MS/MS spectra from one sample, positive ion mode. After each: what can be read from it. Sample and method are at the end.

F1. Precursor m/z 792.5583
TALL (over 30%)	184.073 [C5H15NO4P+]
MEDIUM (5 to 30%)	651.532
Annotation?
Best ion formula, uncertain: C45H79NO8P+. Class: Glycerophospholipids. Confidence 0.85.

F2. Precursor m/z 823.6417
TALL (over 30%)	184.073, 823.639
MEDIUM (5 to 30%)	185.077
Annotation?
[M+H]+ of PC O-40:5, C48H88NO7P. The selected precursor is its M+1 isotope peak. Confidence 0.92.

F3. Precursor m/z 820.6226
TALL (over 30%)	184.074 [C5H15NO4P+], 820.621 [C48H87NO7P+ (precursor)]
What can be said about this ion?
Ion C48H87NO7P+, likely [M+H]+ of C48H86NO7P; structure open. Confidence 0.85.

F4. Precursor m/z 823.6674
TALL (over 30%)	823.666 [C46H93N2NaO6P+ (precursor)]
MEDIUM (5 to 30%)	640.599 [C41H79NNaO2+], 764.589 [C43H84NNaO6P+ loss of C3H9N]
SHORT (up to 5%)	86.096 [C5H12N+], 146.981 [C2H5NaO4P+], 184.071, 765.592
What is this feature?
Ion C46H93N2NaO6P+, likely [M+Na]+ of C46H93N2O6P; structure open. Class: Sphingolipids. Confidence 0.87.

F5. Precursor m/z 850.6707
TALL (over 30%)	184.073 [C5H15NO4P+], 850.668 [C50H93NO7P+ (precursor)]
What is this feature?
Ion C50H93NO7P+, likely [M+H]+ of C50H92NO7P; structure open. Class: Glycerophospholipids. Confidence 0.91.

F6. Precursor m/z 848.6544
TALL (over 30%)	184.073 [C5H15NO4P+], 848.654 [C50H91NO7P+ (precursor)]
What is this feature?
Ion C50H91NO7P+, likely [M+H]+ of C50H90NO7P; structure open. This scan alone may not settle the call. Confidence 0.75.

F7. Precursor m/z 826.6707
TALL (over 30%)	184.074 [C5H15NO4P+], 826.668 [C48H93NO7P+ (precursor)]
What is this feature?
Ion C48H93NO7P+, likely [M+H]+ of C48H92NO7P; structure open. Class: Glycerophospholipids. Confidence 0.87.

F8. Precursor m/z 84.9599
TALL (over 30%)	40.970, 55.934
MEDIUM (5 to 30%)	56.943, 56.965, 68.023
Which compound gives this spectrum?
Likely inorganic or metal-containing ion. Confidence 0.80.

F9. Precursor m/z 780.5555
TALL (over 30%)	780.553 [C42H80NNaO8P+ (precursor)]
MEDIUM (5 to 30%)	146.984 [C4H4O4P+], 184.073, 721.481
SHORT (up to 5%)	55.055 [C4H7+], 86.097 [C5H12N+], 118.124, 237.035, 502.334, 575.507 [C40H65NO+•], 597.489 [C39H65O4+], 624.740, 625.491, 722.476
What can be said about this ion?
Ion formula C42H80NNaO8P+; adduct and structure open. Confidence 0.99.

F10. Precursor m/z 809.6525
TALL (over 30%)	184.073 [C5H15NO4P+]
MEDIUM (5 to 30%)	809.651 [C47H90N2O6P+ (precursor)]
Identity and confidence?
Ion C47H90N2O6P+, likely [M+H]+ of C47H89N2O6P; structure open. This scan alone may not settle the call. Confidence 0.77.

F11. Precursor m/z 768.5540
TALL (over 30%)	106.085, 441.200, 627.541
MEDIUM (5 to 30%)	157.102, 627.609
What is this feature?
Best ion formula, uncertain: C43H79NO8P+.

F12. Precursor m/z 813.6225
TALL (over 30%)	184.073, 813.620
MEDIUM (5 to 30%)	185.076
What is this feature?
Probably PC 38:3, C46H86NO8P, as [M+H]+. The selected precursor is its M+1 isotope peak. Confidence 0.86.

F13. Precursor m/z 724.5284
TALL (over 30%)	361.275 [C23H37O3+], 364.260 [C18H39NO4P+]
MEDIUM (5 to 30%)	67.054 [C5H7+], 203.180, 269.222, 362.277, 583.508 [C39H67O3+], 724.526 [C41H75NO7P+ (precursor)]
SHORT (up to 5%)	44.050 [C2H6N+], 119.086 [C9H11+], 279.270
What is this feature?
A weak lead: PE O-36:5, C41H74NO7P, [M+H]+. Confidence 0.56.

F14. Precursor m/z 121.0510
TALL (over 30%)	94.040 [C4H4N3+ loss of HCN], 121.050 [C5H5N4+ (precursor)]
MEDIUM (5 to 30%)	67.029 [C3H3N2+ loss of C2H2N2]
SHORT (up to 5%)	52.018 [C3H2N+ loss of C2H3N3]
Which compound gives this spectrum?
Likely Purine, c1ncc2nc[nH]c2n1 (C5H4N4, [M+H]+). Confidence 0.86.
Candidates for C5H4N4 [M+H]+, with the chance of each: Purine, c1ncc2nc[nH]c2n1 86% | something else 14%

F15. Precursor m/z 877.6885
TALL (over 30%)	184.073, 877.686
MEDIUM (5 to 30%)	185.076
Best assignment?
Probably PC O-44:6, C52H94NO7P, as [M+H]+. The selected precursor is its M+1 isotope peak. Confidence 0.77.

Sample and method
Organism: Homo sapiens
Instrument: 6545 Q-TOF LC/MS
Sample metadata: dose: 25 uL injection
Study: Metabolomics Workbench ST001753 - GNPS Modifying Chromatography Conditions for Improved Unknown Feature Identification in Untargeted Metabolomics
Tags: GNPS
Repository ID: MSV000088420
